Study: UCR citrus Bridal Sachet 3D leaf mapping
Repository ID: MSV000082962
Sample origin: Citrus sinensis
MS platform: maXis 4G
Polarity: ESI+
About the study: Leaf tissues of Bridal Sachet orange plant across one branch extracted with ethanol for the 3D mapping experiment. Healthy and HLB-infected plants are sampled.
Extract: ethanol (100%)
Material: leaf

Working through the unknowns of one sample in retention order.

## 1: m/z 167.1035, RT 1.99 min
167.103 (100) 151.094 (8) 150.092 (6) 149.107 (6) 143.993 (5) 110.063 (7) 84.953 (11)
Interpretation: Ion formula probably C6H11N6+. This scan alone may not settle the call.

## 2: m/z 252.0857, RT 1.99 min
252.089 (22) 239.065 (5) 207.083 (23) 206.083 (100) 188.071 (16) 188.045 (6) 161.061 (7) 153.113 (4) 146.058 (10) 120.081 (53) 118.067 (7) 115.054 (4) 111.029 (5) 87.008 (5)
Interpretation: The ion is C12H14NO5+. This scan alone may not settle the call.

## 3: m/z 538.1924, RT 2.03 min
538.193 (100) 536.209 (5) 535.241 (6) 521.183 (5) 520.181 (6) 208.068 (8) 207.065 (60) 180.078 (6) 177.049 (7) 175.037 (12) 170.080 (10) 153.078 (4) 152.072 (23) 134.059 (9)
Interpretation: Ion formula probably C25H32NO12+. This scan alone may not settle the call.

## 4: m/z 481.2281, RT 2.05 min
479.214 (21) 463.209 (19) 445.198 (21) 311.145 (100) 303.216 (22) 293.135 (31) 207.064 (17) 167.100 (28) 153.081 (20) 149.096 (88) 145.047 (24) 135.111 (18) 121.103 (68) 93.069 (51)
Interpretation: The ion is C21H37O12+. This scan alone may not settle the call. Much of the strong signal is not assigned to this ion.

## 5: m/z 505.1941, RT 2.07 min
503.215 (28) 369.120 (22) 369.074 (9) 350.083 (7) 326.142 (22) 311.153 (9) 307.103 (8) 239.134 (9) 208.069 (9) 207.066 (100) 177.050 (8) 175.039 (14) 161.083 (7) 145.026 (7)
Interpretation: Ion formula probably C22H33O13+. This scan alone may not settle the call.
Structure candidates for C22H32O13 [M+H]+, most likely first: COc1cc(C=CC(=O)OCC2OC(OCC(C)(O)C(O)CO)C(O)C(O)C2O)cc(OC)c1O, p=10%; COc1cc(C=CC(=O)OCC2OC(OCC(O)C(C)(O)CO)C(O)C(O)C2O)cc(OC)c1O, p=7%; other, p=83%

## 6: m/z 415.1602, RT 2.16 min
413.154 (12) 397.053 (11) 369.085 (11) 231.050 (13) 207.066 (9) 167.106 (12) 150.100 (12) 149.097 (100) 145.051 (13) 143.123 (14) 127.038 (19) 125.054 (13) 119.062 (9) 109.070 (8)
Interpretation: Ion formula probably C19H27O10+.

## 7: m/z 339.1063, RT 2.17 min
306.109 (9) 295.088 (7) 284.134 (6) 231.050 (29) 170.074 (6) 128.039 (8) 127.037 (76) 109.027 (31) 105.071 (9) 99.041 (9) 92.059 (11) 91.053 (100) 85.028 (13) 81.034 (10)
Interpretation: Ion formula probably C16H19O8+. This scan alone may not settle the call.

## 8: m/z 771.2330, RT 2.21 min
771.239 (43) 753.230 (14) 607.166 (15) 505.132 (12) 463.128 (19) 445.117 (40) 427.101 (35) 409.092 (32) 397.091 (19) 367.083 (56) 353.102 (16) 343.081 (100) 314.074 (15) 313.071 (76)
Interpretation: Tentatively 7-O-[alpha-rhamnosyl-(1->2)-glucosyl]isoscoparin, COc1cc(-c2cc(=O)c3c(O)c(C4OC(CO)C(O)C(O)C4O)c(OC4OC(CO)C(O)C(O)C4OC4OC(C)C(O)C(O)C4O)cc3o2)ccc1O or a related isomer (C34H42O20, [M+H]+). Likely class: Flavonoids.

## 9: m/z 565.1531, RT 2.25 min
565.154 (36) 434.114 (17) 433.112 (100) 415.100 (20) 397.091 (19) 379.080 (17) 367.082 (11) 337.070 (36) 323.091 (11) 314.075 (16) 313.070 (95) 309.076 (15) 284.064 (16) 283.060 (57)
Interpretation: Mass differences fit C5H8O4 to 433.112. Tentatively O=c1cc(-c2ccc(O)cc2)oc2c(C3OC(CO)C(O)C(O)C3OC3OC(CO)C(O)C3O)c(O)cc(O)c12 or a related isomer (C26H28O14, [M+H]+). Likely class: Flavonoids.
Structure candidates for C26H28O14 [M+H]+, most likely first: Isovitexin 2''-O-arabinoside, O=c1cc(-c2ccc(O)cc2)oc2cc(O)c(C3OC(CO)C(O)C(O)C3OC3OCC(O)C(O)C3O)c(O)c12, p=10%; O=c1cc(-c2ccc(O)cc2)oc2c(C3OC(CO)C(O)C(O)C3OC3OCC(O)C(O)C3O)c(O)cc(O)c12, p=6%; O=c1cc(-c2ccc(O)cc2)oc2c(C3OC(CO)C(O)C(O)C3OC3OC(CO)C(O)C3O)c(O)cc(O)c12, p=4%; other, p=80%

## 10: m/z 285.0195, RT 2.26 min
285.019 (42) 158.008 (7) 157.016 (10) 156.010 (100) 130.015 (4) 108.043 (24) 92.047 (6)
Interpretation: [M+H]+ of C10H9ClN4O2S, probably Sulfachloropyridazine, Nc1ccc(S(=O)(=O)Nc2ccc(Cl)nn2)cc1.
Structure candidates for C10H9ClN4O2S [M+H]+, most likely first: Sulfachloropyridazine, Nc1ccc(S(=O)(=O)Nc2ccc(Cl)nn2)cc1, p=90%; Sulfaclozine, Nc1ccc(S(=O)(=O)Nc2cncc(Cl)n2)cc1, p=4%; other, p=6%

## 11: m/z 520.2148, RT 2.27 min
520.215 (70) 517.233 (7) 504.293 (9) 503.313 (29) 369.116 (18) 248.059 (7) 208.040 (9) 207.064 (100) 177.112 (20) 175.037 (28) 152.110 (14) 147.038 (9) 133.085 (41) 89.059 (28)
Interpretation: The ion is C26H34NO10+. This scan alone may not settle the call.

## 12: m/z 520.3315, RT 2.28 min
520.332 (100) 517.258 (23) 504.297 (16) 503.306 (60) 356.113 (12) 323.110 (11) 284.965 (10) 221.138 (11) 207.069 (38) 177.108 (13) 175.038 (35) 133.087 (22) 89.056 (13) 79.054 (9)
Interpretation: Mass differences fit NH3 to 503.306. Ion formula probably C22H50NO12+.

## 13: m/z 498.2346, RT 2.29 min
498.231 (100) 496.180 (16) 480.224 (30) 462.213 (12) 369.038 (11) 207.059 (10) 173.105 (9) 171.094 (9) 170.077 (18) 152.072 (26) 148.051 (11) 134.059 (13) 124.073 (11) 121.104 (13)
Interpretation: Mass differences fit H2O to 480.224, 2 H2O to 462.213.

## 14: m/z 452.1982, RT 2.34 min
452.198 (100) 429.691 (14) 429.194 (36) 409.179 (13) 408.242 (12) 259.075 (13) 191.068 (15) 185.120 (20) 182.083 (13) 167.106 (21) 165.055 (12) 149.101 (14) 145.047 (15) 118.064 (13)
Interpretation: By mass alone: 118.064 C8H8N+.

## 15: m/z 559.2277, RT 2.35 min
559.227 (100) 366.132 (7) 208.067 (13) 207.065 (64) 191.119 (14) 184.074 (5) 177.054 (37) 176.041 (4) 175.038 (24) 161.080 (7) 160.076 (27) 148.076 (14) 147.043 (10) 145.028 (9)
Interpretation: Ion C28H35N2O10+, likely [M+H]+ of C28H34N2O10; structure open.
Structure candidates for C28H34N2O10 [M+H]+, most likely first: CNCCc1c[nH]c2ccc(OC3OC(COC(=O)C=Cc4cc(OC)c(O)c(OC)c4)C(O)C(O)C3O)cc12 (in silico), p=16%; other, p=84%

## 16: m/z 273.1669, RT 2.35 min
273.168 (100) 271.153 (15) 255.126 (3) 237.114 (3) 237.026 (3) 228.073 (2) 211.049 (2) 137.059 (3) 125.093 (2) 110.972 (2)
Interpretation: The ion is C12H26NaO5+. Another ion of the same compound would help confirm this.

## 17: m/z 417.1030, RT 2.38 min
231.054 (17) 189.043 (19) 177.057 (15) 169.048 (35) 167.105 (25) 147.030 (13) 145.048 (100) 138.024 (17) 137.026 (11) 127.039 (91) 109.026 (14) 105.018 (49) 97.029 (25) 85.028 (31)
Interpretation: Ion formula probably C17H21O12+. This scan alone may not settle the call.

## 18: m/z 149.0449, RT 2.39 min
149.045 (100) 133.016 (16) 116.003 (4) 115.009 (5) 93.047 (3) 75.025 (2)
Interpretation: Ion formula probably C6H13S2+. This scan alone may not settle the call.

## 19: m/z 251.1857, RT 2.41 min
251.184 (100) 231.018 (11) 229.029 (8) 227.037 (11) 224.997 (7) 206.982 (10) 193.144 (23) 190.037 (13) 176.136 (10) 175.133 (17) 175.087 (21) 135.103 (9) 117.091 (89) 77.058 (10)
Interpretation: Ion C12H27O5+, likely [M+H]+ of C12H26O5; structure open. This scan alone may not settle the call.
Structure candidates for C12H26O5 [M+H]+, most likely first: Tetrapropylene glycol, CC(O)COC(C)COC(C)COC(C)CO, p=13%; CC(O)COC(C)COCC(C)OCC(C)O, p=3%; other, p=84%

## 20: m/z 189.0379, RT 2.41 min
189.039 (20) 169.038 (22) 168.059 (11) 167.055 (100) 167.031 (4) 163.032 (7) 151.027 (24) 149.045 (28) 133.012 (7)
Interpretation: Reads as siloxane background ion.

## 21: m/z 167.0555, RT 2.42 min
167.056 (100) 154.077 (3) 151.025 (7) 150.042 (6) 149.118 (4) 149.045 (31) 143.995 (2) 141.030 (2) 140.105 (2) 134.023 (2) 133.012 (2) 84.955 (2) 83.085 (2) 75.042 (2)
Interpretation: Mass differences fit H2O to 149.045. Ion C5H11O6+, likely [M+H]+ of C5H10O6; structure open. This scan alone may not settle the call.
Structure candidates for C5H10O6 [M+H]+, most likely first: Xylonic acid, O=C(O)C(O)C(O)C(O)CO, p=24%; Xylan,Birch, OC1OC(O)C(O)C(O)C1O, p=5%; other, p=71%

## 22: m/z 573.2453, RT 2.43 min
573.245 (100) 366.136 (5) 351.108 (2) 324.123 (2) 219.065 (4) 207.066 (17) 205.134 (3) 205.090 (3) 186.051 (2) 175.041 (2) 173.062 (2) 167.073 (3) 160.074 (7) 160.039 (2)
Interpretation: Ion C29H37N2O10+, likely [M+H]+ of C29H36N2O10; structure open.

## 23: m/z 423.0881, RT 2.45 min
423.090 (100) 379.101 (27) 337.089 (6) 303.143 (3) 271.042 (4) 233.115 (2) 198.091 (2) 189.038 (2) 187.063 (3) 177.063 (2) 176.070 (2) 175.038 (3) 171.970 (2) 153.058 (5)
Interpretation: Mass differences fit C3H2O3 to 337.089. Ion formula probably C17H20NaO11+. This scan alone may not settle the call.

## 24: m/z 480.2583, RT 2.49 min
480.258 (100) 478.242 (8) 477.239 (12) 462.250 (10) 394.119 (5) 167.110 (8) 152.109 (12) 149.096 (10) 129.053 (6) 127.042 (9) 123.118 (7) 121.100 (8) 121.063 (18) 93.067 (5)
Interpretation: Mass differences fit H2O to 462.250. The ion is C25H38NO8+. This scan alone may not settle the call.

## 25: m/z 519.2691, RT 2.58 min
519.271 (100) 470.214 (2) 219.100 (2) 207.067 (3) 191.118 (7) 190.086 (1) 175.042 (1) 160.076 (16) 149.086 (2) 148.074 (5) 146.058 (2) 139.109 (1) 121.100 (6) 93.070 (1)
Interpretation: Ion C27H39N2O8+, likely [M+H]+ of C27H38N2O8; structure open.

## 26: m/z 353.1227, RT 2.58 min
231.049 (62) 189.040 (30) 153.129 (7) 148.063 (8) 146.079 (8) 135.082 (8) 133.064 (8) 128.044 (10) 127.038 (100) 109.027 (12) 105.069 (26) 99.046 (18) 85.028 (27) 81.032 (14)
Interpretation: Ion formula probably C17H21O8+. This scan alone may not settle the call.

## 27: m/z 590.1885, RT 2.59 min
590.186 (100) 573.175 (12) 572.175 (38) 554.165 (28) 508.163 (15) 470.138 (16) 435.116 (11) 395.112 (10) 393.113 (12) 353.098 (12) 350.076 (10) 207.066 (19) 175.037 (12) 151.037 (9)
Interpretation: Mass differences fit 2 H2O to 554.165. Ranked ion formulas (unconfirmed): C32H29N3NaO7+ (91% of fragment height).

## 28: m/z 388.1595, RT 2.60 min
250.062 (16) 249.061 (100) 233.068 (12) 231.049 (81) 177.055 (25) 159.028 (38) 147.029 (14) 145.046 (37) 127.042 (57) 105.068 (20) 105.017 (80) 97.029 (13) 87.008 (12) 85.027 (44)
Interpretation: By mass alone: 105.017 C3H5O4+, 97.029 C5H5O2+, 87.008 C3H3O3+.

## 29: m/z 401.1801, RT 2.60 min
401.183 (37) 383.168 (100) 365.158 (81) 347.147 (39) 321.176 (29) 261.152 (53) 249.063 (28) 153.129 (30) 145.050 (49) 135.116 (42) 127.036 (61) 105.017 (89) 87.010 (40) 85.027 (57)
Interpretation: Mass differences fit H2O to 383.168, 2 H2O to 365.158, 3 H2O to 347.147. Ion formula probably C19H29O9+.
